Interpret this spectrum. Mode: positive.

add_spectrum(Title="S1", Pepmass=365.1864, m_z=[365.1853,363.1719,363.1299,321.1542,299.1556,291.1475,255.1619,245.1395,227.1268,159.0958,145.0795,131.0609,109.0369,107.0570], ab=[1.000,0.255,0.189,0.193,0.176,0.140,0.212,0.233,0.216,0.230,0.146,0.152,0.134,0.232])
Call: Ion formula probably C22H25N2O3+. RT 189 s.

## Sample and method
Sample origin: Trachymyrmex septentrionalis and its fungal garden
Mass spectrometer: impact HD
Latitude and longitude as deposited: 39.73 N, 74.69 W
Material: fungus garden
Extract: dichloromethane:methanol 2:1
Title: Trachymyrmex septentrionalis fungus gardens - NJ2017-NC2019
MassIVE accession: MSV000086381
